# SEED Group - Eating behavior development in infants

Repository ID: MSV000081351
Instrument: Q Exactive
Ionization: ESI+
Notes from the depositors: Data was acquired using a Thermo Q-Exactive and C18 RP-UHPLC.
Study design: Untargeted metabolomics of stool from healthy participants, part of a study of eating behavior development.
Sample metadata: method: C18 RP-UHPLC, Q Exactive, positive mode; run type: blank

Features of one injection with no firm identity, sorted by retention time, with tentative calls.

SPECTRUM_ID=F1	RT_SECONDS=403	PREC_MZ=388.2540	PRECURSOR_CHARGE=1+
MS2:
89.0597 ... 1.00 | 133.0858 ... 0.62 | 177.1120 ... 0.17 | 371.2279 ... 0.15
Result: Likely Octaethylene glycol, OCCOCCOCCOCCOCCOCCOCCOCCO (C16H34O9, [M+NH4]+). Confidence 0.90.
Structure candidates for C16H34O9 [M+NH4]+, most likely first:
0.90 Octaethylene glycol, OCCOCCOCCOCCOCCOCCOCCOCCO
0.10 something else
Peak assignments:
m/z 89.0597 C4H9O2+
m/z 133.0858 C6H13O3+
m/z 177.1120 C8H17O4+
m/z 371.2279 C16H35O9+ (NH3 lost)

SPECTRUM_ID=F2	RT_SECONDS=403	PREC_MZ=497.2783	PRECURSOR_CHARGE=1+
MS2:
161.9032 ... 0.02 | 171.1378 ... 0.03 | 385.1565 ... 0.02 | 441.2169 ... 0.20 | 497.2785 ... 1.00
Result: C28H43NaO4P+; most likely C28H43O4P as [M+Na]+. No structure assigned. Class: Organic phosphoric acids and derivatives. This ion alone may not settle the call. Confidence 0.82.
Peak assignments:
m/z 441.2169 C24H35NaO4P+ (C4H8 lost)
m/z 497.2785 C28H43NaO4P+ precursor

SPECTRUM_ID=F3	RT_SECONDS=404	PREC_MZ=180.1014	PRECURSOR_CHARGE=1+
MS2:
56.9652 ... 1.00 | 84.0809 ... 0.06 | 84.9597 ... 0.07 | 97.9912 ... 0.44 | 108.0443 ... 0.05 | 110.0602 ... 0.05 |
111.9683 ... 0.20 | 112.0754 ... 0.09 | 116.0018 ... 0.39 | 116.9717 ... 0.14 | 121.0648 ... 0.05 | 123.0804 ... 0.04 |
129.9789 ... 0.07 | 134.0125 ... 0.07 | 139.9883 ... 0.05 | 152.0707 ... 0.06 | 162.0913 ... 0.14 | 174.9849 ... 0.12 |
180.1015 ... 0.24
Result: C10H14NO2+; most likely C10H13NO2 as [M+H]+. No structure assigned. Some main peaks are unassigned, so the spectrum may be mixed.
